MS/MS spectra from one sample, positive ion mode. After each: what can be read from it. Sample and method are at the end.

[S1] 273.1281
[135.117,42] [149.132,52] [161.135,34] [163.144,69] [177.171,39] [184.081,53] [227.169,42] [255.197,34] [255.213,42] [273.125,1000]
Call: Low-mass fragments fit 135.117 C10H15+. No confident formula. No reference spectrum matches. Retention 1016 s.

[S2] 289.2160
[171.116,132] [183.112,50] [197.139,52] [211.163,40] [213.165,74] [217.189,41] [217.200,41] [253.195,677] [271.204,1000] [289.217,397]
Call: Tentative composition C19H29O2+. Another ion of the same compound would help confirm this. Estimated probability 0.75. Retention 1016 s.
Fragment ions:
213.165: C16H21+ loss of C3H8O2
253.195: C19H25+ loss of 2 H2O
271.204: C19H27O+ loss of H2O
289.217: C19H29O2+ (precursor)

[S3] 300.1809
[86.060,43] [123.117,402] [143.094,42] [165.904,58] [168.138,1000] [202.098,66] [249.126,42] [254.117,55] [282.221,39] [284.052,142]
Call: Tentative composition C15H26NO5+. A better scan would help confirm this. Estimated probability 0.74. Retention 1016 s.
Fragment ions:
86.060: C4H8NO+
123.117: C9H15+
168.138: C10H18NO+

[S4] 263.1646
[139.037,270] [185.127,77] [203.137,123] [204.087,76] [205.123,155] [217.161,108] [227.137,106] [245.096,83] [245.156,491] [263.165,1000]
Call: C16H23O3+; most likely C16H22O3 as [M+H]+. No structure assigned. Retention 1022 s.

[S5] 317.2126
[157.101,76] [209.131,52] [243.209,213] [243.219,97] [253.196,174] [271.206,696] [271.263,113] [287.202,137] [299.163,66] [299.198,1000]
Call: Precursor loses CH2O to 287.202, CH2O2 to 271.206, CH2O2 + H2O to 253.196. Low-mass fragments fit 157.101 C12H13+. No confident formula. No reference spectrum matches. Retention 1022 s.

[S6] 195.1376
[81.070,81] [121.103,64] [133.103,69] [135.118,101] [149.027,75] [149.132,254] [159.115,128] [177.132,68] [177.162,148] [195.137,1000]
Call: Composition C12H19O2+; not identified further. A better scan would help confirm this. Retention 1024 s.

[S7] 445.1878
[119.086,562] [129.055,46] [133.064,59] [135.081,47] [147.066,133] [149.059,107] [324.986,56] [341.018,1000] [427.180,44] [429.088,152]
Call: Likely siloxane background ion. Estimated probability 0.95. Retention 1033 s.

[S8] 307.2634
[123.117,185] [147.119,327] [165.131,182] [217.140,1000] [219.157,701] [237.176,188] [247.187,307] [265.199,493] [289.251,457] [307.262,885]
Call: Composition C20H35O2+; not identified further. Some main peaks are unassigned, so the spectrum may be mixed. Retention 1040 s.

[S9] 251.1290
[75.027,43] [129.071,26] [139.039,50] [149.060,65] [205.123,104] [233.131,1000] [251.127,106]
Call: C14H19O4+; most likely C14H18O4 as [M+H]+. No structure assigned. Some main peaks are unassigned, so the spectrum may be mixed. Retention 1041 s.

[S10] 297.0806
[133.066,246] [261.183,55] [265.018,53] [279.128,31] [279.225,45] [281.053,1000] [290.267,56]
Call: Likely siloxane background ion. Estimated probability 0.95. Retention 1041 s.

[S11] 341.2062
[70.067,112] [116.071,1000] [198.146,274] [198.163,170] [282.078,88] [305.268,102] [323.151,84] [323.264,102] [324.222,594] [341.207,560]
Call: Tentative composition C17H29N2O5+. A better scan would help confirm this. Retention 1061 s.

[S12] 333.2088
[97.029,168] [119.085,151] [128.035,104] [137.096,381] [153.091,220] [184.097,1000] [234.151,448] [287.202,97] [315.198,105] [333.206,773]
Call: Precursor loses H2O to 315.198. Low-mass fragments fit 128.035 C5H6NO3+, 119.085 C9H11+. No confident formula. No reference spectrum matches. Retention 1077 s.

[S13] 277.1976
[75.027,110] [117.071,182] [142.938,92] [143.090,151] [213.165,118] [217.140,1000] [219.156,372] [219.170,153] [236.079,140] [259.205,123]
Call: Low-mass fragments fit 117.071 C9H9+. No confident formula. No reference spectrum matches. Retention 1084 s.

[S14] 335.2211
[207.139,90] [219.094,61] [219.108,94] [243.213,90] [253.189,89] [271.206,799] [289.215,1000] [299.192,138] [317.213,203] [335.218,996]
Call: Precursor loses H2O to 317.213, CH2O2 to 289.215, CH2O2 + H2O to 271.206. Tentative formulas, best first: C20H31O4+, score 0.92. The first would be C20H30O4 as [M+H]+. Assuming C20H31O4+: peaks explained: 317.213 C20H29O3+, 289.215 C19H29O2+, 271.206 C19H27O+, 243.213 C18H27+, 207.139 C13H19O2+. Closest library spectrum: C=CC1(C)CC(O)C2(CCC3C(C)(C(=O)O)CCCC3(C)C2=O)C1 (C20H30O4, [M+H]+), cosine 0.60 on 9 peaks; too weak to name it. Retention 1084 s.

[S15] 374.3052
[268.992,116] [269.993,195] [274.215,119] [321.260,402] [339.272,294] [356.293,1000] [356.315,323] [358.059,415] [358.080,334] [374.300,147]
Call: C24H40NO2+; most likely C24H39NO2 as [M+H]+. No structure assigned. Retention 1085 s.

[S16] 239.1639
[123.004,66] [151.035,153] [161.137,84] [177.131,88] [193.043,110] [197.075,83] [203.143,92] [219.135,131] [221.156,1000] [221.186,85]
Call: Tentative formulas, best first: C14H23O3+, score 0.51. The first would be C14H22O3 as [M+H]+. Assuming C14H23O3+: main product ions: 221.156 C14H21O2+, 203.143 C14H19O+. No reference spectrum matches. Retention 1087 s.

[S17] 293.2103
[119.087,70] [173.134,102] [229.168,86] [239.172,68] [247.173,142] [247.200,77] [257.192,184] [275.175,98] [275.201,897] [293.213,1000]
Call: C18H29O3+; most likely C18H28O3 as [M+H]+. No structure assigned. Estimated probability 0.88. Retention 1087 s.
Fragment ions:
173.134: C13H17+
257.192: C18H25O+ loss of 2 H2O
275.201: C18H27O2+ loss of H2O
293.213: C18H29O3+ (precursor)

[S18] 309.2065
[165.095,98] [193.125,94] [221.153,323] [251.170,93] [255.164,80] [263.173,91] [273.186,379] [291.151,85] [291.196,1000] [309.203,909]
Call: C18H29O4+; most likely C18H28O4 as [M+H]+. No structure assigned. Estimated probability 0.82. Retention 1088 s.
Fragment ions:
221.153: C14H21O2+ loss of C4H8O2
273.186: C18H25O2+ loss of 2 H2O
291.196: C18H27O3+ loss of H2O
309.203: C18H29O4+ (precursor)

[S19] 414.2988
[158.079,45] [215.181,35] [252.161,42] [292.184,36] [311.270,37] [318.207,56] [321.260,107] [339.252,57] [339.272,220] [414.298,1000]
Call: Composition C26H40NO3+; not identified further. Retention 1092 s.

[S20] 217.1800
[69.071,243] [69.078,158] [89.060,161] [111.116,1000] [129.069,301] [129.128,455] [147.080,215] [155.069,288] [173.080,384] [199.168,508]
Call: C12H25O3+; most likely C12H24O3 as [M+H]+. No structure assigned. Retention 1093 s.

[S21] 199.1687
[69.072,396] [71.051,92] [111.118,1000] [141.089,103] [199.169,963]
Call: Composition C12H23O2+; not identified further. A better scan would help confirm this. Some main peaks are unassigned, so the spectrum may be mixed. Retention 1094 s.

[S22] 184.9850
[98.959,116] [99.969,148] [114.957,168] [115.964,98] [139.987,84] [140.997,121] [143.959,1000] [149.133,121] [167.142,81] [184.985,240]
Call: Likely inorganic or metal-containing ion. Estimated probability 0.80. Retention 1095 s.

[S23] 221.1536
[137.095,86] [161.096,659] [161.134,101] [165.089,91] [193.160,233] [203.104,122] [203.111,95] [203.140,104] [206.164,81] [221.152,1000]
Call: Precursor loses CO to 193.160. Tentative formulas, best first: C14H21O2+, score 0.70. Assuming C14H21O2+: peaks explained: 193.160 C13H21O+, 161.096 C11H13O+. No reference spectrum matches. Retention 1097 s.

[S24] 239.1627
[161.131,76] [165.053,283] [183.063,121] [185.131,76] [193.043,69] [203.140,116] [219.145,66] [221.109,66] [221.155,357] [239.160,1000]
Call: Precursor loses 3 H2O to 185.131. No confident formula. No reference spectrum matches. Retention 1097 s.

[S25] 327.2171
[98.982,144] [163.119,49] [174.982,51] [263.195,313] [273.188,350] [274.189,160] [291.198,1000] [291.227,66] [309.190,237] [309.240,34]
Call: Tentative composition C18H31O5+. Retention 1097 s.

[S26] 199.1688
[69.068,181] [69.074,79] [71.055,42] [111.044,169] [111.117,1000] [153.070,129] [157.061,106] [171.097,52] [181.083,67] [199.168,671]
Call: Tentative composition C12H23O2+. A better scan would help confirm this. Estimated probability 0.87. Retention 1098 s.
Fragment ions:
111.117: C8H15+ loss of C4H8O2
199.168: C12H23O2+ (precursor)
Structure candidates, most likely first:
1-Octen-3-yl butyrate, C=CC(CCCCC)OC(=O)CCC as [M+H]+ (0.11)
CC(C)C(=O)OCC(C)(C)C(O)C(C)C as [M+H-H2O]+ (0.03)
something else (0.86)

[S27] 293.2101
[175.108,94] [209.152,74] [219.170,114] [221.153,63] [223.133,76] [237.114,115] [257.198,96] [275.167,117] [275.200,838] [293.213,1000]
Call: C18H29O3+; most likely C18H28O3 as [M+H]+. No structure assigned. Estimated probability 0.75. Retention 1098 s.
Fragment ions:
209.152: C13H21O2+ loss of C5H8O
221.153: C14H21O2+ loss of C4H8O
223.133: C13H19O3+ loss of C5H10
275.200: C18H27O2+ loss of H2O
293.213: C18H29O3+ (precursor)

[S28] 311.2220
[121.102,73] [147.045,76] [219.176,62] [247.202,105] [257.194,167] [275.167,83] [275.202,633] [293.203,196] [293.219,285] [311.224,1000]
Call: C18H31O4+; most likely C18H30O4 as [M+H]+. No structure assigned. Retention 1099 s.

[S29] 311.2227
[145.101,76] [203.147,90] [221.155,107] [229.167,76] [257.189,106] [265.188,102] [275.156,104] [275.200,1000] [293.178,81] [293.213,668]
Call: C18H31O4+; most likely C18H30O4 as [M+H]+. No structure assigned. Estimated probability 0.84. Retention 1105 s.
Fragment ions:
145.101: C11H13+
221.155: C14H21O2+ loss of C4H10O2
257.189: C18H25O+ loss of 3 H2O
275.200: C18H27O2+ loss of 2 H2O
293.213: C18H29O3+ loss of H2O

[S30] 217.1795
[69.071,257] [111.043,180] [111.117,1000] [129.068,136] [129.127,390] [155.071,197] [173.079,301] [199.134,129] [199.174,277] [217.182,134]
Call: C12H25O3+; most likely C12H24O3 as [M+H]+. No structure assigned. Retention 1106 s.

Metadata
Mass spectrometer: TripleTOF 5600
Study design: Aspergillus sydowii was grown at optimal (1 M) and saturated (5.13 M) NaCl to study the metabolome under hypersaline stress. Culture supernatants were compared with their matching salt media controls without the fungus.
Run type: pooled QC
Method: TripleTOF 5600+ positive, Phenyl-Hexyl nanoLC
Study: Untargeted Metabolomics of cell-free extracts from Aspergillus sydowii grown under low- and high-salt conditions
Keywords: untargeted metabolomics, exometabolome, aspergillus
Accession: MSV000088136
